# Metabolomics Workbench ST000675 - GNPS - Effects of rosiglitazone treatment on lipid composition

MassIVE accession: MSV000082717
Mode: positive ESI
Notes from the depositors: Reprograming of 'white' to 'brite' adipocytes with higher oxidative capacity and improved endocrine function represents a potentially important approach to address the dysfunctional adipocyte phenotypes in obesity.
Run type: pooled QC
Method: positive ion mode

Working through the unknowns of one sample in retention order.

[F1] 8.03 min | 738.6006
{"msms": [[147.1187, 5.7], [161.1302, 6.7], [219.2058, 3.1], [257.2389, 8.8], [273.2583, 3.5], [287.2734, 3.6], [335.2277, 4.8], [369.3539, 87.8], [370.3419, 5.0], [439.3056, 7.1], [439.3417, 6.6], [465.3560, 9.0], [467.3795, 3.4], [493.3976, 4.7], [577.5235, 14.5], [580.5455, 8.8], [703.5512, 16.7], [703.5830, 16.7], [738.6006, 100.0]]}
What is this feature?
Best ion formula, uncertain: C47H80NO5+. A better scan would help confirm this. Estimated probability 0.84.
Fragment ions: m/z 287.2734 C21H35+ | m/z 369.3539 C27H45+ | m/z 439.3417 C26H47O5+ | m/z 465.3560 C28H49O5+ | m/z 577.5235 C37H69O4+ | m/z 580.5455 C40H70NO+ | m/z 738.6006 C47H80NO5+ precursor

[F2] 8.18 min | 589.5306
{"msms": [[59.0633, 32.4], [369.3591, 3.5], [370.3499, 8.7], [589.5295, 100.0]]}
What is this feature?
Composition C37H69N2O3+; not identified further. Another ion of the same compound would help confirm this.

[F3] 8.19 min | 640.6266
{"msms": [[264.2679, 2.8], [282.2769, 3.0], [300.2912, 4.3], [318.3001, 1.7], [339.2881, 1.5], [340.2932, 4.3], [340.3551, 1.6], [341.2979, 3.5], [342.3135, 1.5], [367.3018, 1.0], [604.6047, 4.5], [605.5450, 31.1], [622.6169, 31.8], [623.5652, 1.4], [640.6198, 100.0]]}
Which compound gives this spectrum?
Precursor loses H2O to 622.6169, 2 H2O to 604.6047.

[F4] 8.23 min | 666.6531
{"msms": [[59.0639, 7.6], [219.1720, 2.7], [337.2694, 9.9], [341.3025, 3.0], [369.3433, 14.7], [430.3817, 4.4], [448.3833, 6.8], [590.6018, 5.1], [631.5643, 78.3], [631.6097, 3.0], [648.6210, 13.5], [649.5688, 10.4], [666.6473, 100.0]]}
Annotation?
Likely inorganic or metal-containing ion. A better scan would help confirm this. Estimated probability 0.63.

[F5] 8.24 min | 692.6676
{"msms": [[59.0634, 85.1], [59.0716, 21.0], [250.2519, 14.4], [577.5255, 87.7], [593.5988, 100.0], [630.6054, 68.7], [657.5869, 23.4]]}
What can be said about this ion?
Likely inorganic or metal-containing ion. Estimated probability 0.80.

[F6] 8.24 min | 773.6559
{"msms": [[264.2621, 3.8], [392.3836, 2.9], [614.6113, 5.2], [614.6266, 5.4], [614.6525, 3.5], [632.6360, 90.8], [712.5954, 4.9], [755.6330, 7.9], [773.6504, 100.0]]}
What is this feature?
A weak lead: PE-Cer 42:1;O2, C44H89N2O6P, [M+H]+. Estimated probability 0.68.
Fragment ions: m/z 614.6266 C42H80NO+ | m/z 632.6360 C42H82NO2+ | m/z 773.6504 C44H90N2O6P+ precursor

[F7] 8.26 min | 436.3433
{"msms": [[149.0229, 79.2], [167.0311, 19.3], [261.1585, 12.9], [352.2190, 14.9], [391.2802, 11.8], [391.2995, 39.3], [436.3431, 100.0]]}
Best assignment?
Composition C26H46NO4+; not identified further. A better scan would help confirm this.

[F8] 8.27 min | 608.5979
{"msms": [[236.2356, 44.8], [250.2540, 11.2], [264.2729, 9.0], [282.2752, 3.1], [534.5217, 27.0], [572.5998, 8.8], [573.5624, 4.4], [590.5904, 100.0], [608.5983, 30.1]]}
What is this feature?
A weak lead: Cer 39:1;O2, C39H77NO3, [M+H]+. A better scan would help confirm this. Estimated probability 0.56.
Fragment ions: m/z 250.2540 C17H32N+ | m/z 573.5624 C39H73O2+ | m/z 590.5904 C39H76NO2+ | m/z 608.5983 C39H78NO3+ precursor

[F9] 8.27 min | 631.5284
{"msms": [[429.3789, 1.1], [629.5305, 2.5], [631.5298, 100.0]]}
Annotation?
Composition C38H72NaO5+; not identified further. Another ion of the same compound would help confirm this.

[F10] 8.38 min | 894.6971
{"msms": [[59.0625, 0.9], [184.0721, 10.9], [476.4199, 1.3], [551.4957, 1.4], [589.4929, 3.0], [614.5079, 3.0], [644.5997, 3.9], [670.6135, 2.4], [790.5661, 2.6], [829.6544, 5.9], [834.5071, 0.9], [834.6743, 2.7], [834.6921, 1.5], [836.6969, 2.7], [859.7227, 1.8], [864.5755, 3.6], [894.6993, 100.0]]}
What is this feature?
Best ion formula, uncertain: C52H97NO8P+.

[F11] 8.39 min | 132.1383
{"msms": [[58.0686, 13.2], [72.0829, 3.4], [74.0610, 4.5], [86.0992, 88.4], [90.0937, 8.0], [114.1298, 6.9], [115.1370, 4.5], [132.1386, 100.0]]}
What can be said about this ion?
Composition C7H18NO+; not identified further. A better scan would help confirm this. Some main peaks are unassigned, so the spectrum may be mixed.

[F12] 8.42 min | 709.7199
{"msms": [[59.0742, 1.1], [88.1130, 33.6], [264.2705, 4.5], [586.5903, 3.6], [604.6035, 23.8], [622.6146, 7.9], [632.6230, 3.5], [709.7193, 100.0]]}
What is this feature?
Small ions: 88.1130 C5H14N+. Candidate ion formulas, none certain: C45H93N2O3+ (55% of fragment height).

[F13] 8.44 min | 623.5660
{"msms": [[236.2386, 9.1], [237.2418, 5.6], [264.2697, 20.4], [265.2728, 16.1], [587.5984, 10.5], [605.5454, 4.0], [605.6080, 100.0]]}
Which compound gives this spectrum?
Composition C39H75O5+; not identified further. Some main peaks are unassigned, so the spectrum may be mixed.

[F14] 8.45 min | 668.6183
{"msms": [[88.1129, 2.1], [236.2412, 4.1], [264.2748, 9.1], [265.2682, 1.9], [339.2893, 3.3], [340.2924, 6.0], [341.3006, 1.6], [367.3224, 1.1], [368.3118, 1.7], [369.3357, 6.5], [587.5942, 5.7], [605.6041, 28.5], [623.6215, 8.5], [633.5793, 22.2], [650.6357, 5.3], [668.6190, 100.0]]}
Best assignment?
Best ion formula, uncertain: C41H82NO5+. A better scan would help confirm this.

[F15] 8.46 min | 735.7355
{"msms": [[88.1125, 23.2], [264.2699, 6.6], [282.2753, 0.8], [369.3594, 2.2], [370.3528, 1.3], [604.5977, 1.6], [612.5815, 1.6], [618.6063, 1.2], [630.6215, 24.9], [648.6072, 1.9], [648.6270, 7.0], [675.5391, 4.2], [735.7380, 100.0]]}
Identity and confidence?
Small ions: 88.1125 C5H14N+. Candidate ion formulas, none certain: C47H95N2O3+ (51% of fragment height).

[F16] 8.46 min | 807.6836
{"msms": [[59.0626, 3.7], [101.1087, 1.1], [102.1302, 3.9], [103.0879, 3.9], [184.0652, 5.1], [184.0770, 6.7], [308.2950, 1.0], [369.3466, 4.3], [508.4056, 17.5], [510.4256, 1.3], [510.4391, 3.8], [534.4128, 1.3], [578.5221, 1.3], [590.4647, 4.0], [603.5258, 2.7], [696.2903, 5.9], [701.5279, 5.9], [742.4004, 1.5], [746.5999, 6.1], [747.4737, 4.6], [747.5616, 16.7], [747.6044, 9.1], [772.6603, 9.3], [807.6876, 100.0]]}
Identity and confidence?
Small ions: 103.0879 C4H11N2O+, 101.1087 C5H13N2+.

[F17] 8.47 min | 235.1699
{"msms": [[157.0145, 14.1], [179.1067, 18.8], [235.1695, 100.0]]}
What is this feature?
Best ion formula, uncertain: C15H23O2+. A better scan would help confirm this. Estimated probability 0.80.
Fragment ions: m/z 179.1067 C11H15O2+ | m/z 235.1695 C15H23O2+ precursor

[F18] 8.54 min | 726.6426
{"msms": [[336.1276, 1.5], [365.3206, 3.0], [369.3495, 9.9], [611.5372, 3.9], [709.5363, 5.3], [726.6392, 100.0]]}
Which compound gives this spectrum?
Composition C47H84NO4+; not identified further. A better scan would help confirm this.

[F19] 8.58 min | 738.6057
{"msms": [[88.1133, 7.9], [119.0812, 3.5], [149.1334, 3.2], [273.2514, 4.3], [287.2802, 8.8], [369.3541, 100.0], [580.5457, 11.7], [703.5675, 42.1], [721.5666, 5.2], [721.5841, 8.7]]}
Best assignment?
Best ion formula, uncertain: C47H80NO5+. Estimated probability 0.81.
Fragment ions: m/z 369.3541 C27H45+ | m/z 580.5457 C40H70NO+ | m/z 703.5675 C47H75O4+ | m/z 721.5841 C47H77O5+
